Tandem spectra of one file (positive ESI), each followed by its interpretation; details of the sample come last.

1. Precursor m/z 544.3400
- over 30%: 104.1068 [C5H14NO+] 184.0733 [C5H15NO4P+] 485.2542
- 10 to 30%: 484.2518 544.3381 [C28H51NO7P+ precursor]
- up to 10%: 105.1102 146.9818 258.1096 526.3293 [C28H49NO6P+ loss of H2O]
Interpretation: Likely the lipid LPC 20:4 (C28H50NO7P, [M+H]+). RT = 417 s

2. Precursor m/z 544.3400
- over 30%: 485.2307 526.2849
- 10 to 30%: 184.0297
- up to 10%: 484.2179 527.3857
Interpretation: Composition C28H51NO7P+; not identified further. This scan alone may not settle the call. Much of the strong signal is not assigned to this ion. RT = 417 s

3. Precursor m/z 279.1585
- over 30%: 149.0232 [C8H5O3+]
- up to 10%: 95.0853 [C7H11+] 109.1001 [C8H13+] 123.1166 137.1326 [C10H17+] 144.0928 151.1459 184.0743 209.1539 261.2210 267.8904
Interpretation: [M+H]+ of C16H22O4; a weak lead is Dibutyl phthalate, CCCCOC(=O)c1ccccc1C(=O)OCCCC or something close to it. RT = 421 s.
Ranked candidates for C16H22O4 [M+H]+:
0.51 Dibutyl phthalate, CCCCOC(=O)c1ccccc1C(=O)OCCCC
0.07 Diisobutyl phthalate, CC(C)COC(=O)c1ccccc1C(=O)OCC(C)C
0.05 MEHP, CCCCC(CC)COC(=O)c1ccccc1C(=O)O
0.37 other

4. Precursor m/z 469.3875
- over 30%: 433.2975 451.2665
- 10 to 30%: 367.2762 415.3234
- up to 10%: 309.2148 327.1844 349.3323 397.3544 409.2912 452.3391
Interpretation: Ion formula probably C28H53O5+. This scan alone may not settle the call. Much of the strong signal is not assigned to this ion. RT = 422 s

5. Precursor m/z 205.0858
- over 30%: 121.1015 [C9H13+ loss of C3O3] 127.0648 131.0856 [C10H11+ loss of C2H2O3] 135.0802 [C9H11O+ loss of C3H2O2] 149.0959 [C10H13O+ loss of C2O2] 149.1331 188.1255 203.0515
Interpretation: Ion formula probably C12H13O3+. RT = 425 s

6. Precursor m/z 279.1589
- over 30%: 149.0234 [C8H5O3+]
- 10 to 30%: 95.0853 [C7H11+] 109.1011 [C8H13+] 123.1171 [C9H15+] 137.1325 [C10H17+]
- up to 10%: 121.1014 135.1175 149.1339 151.1485 [C11H19+] 163.1123 173.1328 [C13H17+] 177.1279 191.1404 195.1383 [C12H19O2+ loss of C4H4O2] 209.1541 [C13H21O2+ loss of C3H2O2] 223.1683 [C14H23O2+ loss of C2O2] 243.2097 261.2211
Interpretation: Ion C16H23O4+, likely [M+H]+ of C16H22O4; structure open. RT = 431 s.
Ranked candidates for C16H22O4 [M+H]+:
0.30 Dibutyl phthalate, CCCCOC(=O)c1ccccc1C(=O)OCCCC
0.10 Diisobutyl phthalate, CC(C)COC(=O)c1ccccc1C(=O)OCC(C)C
0.04 MEHP, CCCCC(CC)COC(=O)c1ccccc1C(=O)O
0.56 other

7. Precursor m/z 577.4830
- over 30%: 147.1170 [C11H15+] 165.1276 [C11H17O+] 577.4836 [C36H65O5+ precursor]
- 10 to 30%: 95.0854 [C7H11+] 97.1010 [C7H13+] 105.0698 [C8H9+] 119.0856 [C9H11+] 121.1013 [C9H13+] 123.1169 [C9H15+] 139.1119 [C9H15O+] 245.2266 [C18H29+] 263.2371 [C18H31O+] 559.4744
- up to 10%: 107.0855 [C8H11+] 109.1011 [C8H13+] 111.1168 [C8H15+] 279.2322 [C18H31O2+] 541.4614 [C36H61O3+ loss of 2 H2O]
Interpretation: Ion formula probably C36H65O5+. This scan alone may not settle the call. RT = 433 s

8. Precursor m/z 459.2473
- over 30%: 146.9819 [C2H5NaO4P+] 313.2738 [C19H37O3+]
- 10 to 30%: 459.2483 [C21H41NaO7P+ precursor]
- up to 10%: 95.0854 109.1010 239.2372 257.2477 [C16H33O2+] 441.3737
Interpretation: [M+Na]+ of C21H41O7P; a weak lead is C=COP(=O)(O)OCC(O)COC(=O)CCCCCCCCCCCCCCC or something close to it. Class: Glycerophospholipids. RT = 441 s.
Ranked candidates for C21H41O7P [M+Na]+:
0.25 C=COP(=O)(O)OCC(O)COC(=O)CCCCCCCCCCCCCCC
0.10 CCCCCCCCCCCCCCCC(=O)OCC(O)COP1(=O)OCCO1 (in silico)
0.65 other

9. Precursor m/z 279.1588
- over 30%: 149.0233 [C8H5O3+]
- 10 to 30%: 95.0854 [C7H11+]
- up to 10%: 109.1014 [C8H13+] 123.1167 [C9H15+] 135.1173 137.1325 [C10H17+] 151.1478 [C11H19+] 163.1118 173.1320 195.1381 209.1540 222.2237 236.2379 261.2223
Interpretation: Ion C16H23O4+, likely [M+H]+ of C16H22O4; structure open. Class: Benzene and substituted derivatives. RT = 443 s.
Ranked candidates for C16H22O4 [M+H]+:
0.30 Dibutyl phthalate, CCCCOC(=O)c1ccccc1C(=O)OCCCC
0.07 Diisobutyl phthalate, CC(C)COC(=O)c1ccccc1C(=O)OCC(C)C
0.05 MEHP, CCCCC(CC)COC(=O)c1ccccc1C(=O)O
0.58 other

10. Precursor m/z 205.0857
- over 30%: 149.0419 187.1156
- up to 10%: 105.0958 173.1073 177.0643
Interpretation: Ion formula probably C12H13O3+. This scan alone may not settle the call. Much of the strong signal is not assigned to this ion. RT = 446 s

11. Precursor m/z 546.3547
- over 30%: 104.1068 [C5H14NO+] 184.0733 [C5H15NO4P+]
- 10 to 30%: 546.3594 [C28H53NO7P+ precursor]
- up to 10%: 146.9818 258.1106 486.2659 487.2730 528.3448 [C28H51NO6P+ loss of H2O]
Interpretation: Likely the lipid LPC 20:3 (C28H52NO7P, [M+H]+). RT = 449 s

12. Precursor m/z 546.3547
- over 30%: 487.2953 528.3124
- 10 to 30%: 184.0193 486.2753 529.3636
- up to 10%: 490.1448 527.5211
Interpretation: Composition C28H53NO7P+; not identified further. This scan alone may not settle the call. Much of the strong signal is not assigned to this ion. RT = 450 s

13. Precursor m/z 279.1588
- over 30%: 149.0234 [C8H5O3+]
- 10 to 30%: 95.0853 [C7H11+] 109.1011 [C8H13+]
- up to 10%: 121.1008 123.1168 [C9H15+] 135.1168 [C10H15+] 137.1324 [C10H17+] 149.1331 151.1478 173.1327 [C13H17+] 209.1539 [C13H21O2+ loss of C3H2O2] 223.1678 236.2366 249.3117 261.2205
Interpretation: Ion C16H23O4+, likely [M+H]+ of C16H22O4; structure open. RT = 453 s.
Ranked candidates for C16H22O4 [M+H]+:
0.30 Dibutyl phthalate, CCCCOC(=O)c1ccccc1C(=O)OCCCC
0.07 Diisobutyl phthalate, CC(C)COC(=O)c1ccccc1C(=O)OCC(C)C
0.05 MEHP, CCCCC(CC)COC(=O)c1ccccc1C(=O)O
0.58 other

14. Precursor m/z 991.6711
- over 30%: 496.3577 [C35H46NO+] 599.4368
- 10 to 30%: 478.3472 [C35H44N+]
- up to 10%: 510.3901 [C26H57NO6P+]
Interpretation: Composition C48H101N2O14P2+; not identified further. This scan alone may not settle the call. RT = 455 s

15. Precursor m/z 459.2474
- over 30%: 146.9819 [C2H5NaO4P+] 459.2485 [C21H41NaO7P+ precursor]
- 10 to 30%: 313.2739 [C19H37O3+]
- up to 10%: 176.9925 415.2224 [C19H37NaO6P+ loss of C2H4O]
Interpretation: [M+Na]+ of C21H41O7P; a weak lead is C=COP(=O)(O)OCC(O)COC(=O)CCCCCCCCCCCCCCC or something close to it. Class: Glycerophospholipids. RT = 460 s.
Ranked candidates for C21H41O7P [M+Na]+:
0.25 C=COP(=O)(O)OCC(O)COC(=O)CCCCCCCCCCCCCCC
0.10 CCCCCCCCCCCCCCCC(=O)OCC(O)COP1(=O)OCCO1 (in silico)
0.65 other

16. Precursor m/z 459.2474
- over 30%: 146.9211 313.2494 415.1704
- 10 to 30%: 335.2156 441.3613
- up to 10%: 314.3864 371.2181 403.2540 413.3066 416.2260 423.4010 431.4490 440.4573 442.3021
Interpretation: Ion formula probably C21H41NaO7P+. This scan alone may not settle the call. RT = 461 s

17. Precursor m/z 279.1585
- over 30%: 149.0233 [C8H5O3+]
- 10 to 30%: 95.0851 [C7H11+]
- up to 10%: 109.1011 [C8H13+] 120.0957 123.1168 [C9H15+] 135.1167 [C10H15+] 137.1324 [C10H17+] 151.1487 159.1175 173.1322 [C13H17+] 191.1432 261.2192
Interpretation: [M+H]+ of C16H22O4; a weak lead is Dibutyl phthalate, CCCCOC(=O)c1ccccc1C(=O)OCCCC or something close to it. Class: Benzene and substituted derivatives. RT = 462 s.
Ranked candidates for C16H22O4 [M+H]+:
0.50 Dibutyl phthalate, CCCCOC(=O)c1ccccc1C(=O)OCCCC
0.07 Diisobutyl phthalate, CC(C)COC(=O)c1ccccc1C(=O)OCC(C)C
0.05 MEHP, CCCCC(CC)COC(=O)c1ccccc1C(=O)O
0.38 other

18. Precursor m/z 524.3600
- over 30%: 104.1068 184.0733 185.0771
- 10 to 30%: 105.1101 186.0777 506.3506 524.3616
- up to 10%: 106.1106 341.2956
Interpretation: Ion formula probably C26H53NO7P+. What was isolated is the M+2 isotope of that ion. RT = 471 s

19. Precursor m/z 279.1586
- over 30%: 149.0232 [C8H5O3+]
- 10 to 30%: 95.0853 [C7H11+] 109.1009 [C8H13+] 123.1167 [C9H15+] 137.1321 [C10H17+]
- up to 10%: 121.1008 [C9H13+] 135.1166 [C10H15+] 149.0962 149.1339 151.1487 159.1171 173.1314 [C13H17+] 177.1273 [C12H17O+] 191.1438 [C13H19O+ loss of C3H4O3] 209.1546 223.1703 243.2113 261.2203
Interpretation: Ion C16H23O4+, likely [M+H]+ of C16H22O4; structure open. RT = 474 s.
Ranked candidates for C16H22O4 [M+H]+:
0.30 Dibutyl phthalate, CCCCOC(=O)c1ccccc1C(=O)OCCCC
0.07 Diisobutyl phthalate, CC(C)COC(=O)c1ccccc1C(=O)OCC(C)C
0.05 MEHP, CCCCC(CC)COC(=O)c1ccccc1C(=O)O
0.58 other

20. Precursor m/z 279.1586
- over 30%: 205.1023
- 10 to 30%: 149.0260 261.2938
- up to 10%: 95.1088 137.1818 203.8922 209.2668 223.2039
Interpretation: Composition C16H23O4+; not identified further. This scan alone may not settle the call. RT = 474 s

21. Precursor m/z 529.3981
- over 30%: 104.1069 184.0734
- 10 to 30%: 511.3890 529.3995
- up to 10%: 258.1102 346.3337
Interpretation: Candidate ion formulas, none certain: C32H53N2O4+ 0.83. If right, neutral C32H52N2O4, [M+H]+. Assuming C32H53N2O4+: assigned ions: 511.3890 C32H51N2O3+, 104.1069 C5H14NO+. Neutral losses: H2O to 511.3890. RT = 475 s

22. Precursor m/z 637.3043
- over 30%: 525.1816 [C25H35O8P2+] 581.2440 [C29H43O8P2+ loss of C4H8] 582.2481
- 10 to 30%: 337.0248 [C18H10O5P+] 393.0874 [C15H23O8P2+] 526.1848 637.3071 [C33H51O8P2+ precursor]
- up to 10%: 147.1173 239.0475 394.0907 469.1190 [C21H27O8P2+] 583.2496
Interpretation: Ion formula probably C33H51O8P2+. RT = 477 s.
Ranked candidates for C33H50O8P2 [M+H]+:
0.47 CC(C)(C)c1ccc(OP2(=O)OCC3(CO2)COP(=O)(Oc2ccc(C(C)(C)C)cc2C(C)(C)C)OC3)c(C(C)(C)C)c1
0.53 other

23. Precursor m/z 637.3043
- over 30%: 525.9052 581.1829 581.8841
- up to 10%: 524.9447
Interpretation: Ion formula probably C33H51O8P2+. This ion alone may not settle the call. Much of the strong signal is not assigned to this ion. RT = 477 s

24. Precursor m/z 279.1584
- over 30%: 95.0853 [C7H11+] 149.0233 [C8H5O3+]
- 10 to 30%: 109.1010 [C8H13+] 123.1166 [C9H15+] 137.1324 [C10H17+] 173.1325 [C13H17+] 209.1526 [C13H21O2+ loss of C3H2O2] 261.2209
- up to 10%: 93.0694 [C7H9+] 121.1011 [C9H13+] 135.1168 [C10H15+] 147.1163 [C11H15+] 149.1330 [C11H17+] 151.1477 [C11H19+] 177.1273 [C12H17O+] 191.1425 [C13H19O+ loss of C3H4O3] 195.1382 [C12H19O2+ loss of C4H4O2] 223.1694 [C14H23O2+ loss of C2O2]
Interpretation: Ion C16H23O4+, likely [M+H]+ of C16H22O4; structure open. Class: Benzene and substituted derivatives. RT = 492 s.
Ranked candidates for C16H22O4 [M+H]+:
0.30 Dibutyl phthalate, CCCCOC(=O)c1ccccc1C(=O)OCCCC
0.10 Diisobutyl phthalate, CC(C)COC(=O)c1ccccc1C(=O)OCC(C)C
0.04 MEHP, CCCCC(CC)COC(=O)c1ccccc1C(=O)O
0.56 other

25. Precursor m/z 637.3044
- over 30%: 525.1799 [C25H35O8P2+] 581.2421 [C29H43O8P2+ loss of C4H8]
- 10 to 30%: 393.0860 [C15H23O8P2+] 637.3051 [C33H51O8P2+ precursor]
- up to 10%: 337.0233 [C11H15O8P2+] 469.1179 [C21H27O8P2+]
Interpretation: Ion formula probably C33H51O8P2+. This ion alone may not settle the call. RT = 494 s

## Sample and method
Species: Homo sapiens
Instrument: LTQ Velos ETD
Preparation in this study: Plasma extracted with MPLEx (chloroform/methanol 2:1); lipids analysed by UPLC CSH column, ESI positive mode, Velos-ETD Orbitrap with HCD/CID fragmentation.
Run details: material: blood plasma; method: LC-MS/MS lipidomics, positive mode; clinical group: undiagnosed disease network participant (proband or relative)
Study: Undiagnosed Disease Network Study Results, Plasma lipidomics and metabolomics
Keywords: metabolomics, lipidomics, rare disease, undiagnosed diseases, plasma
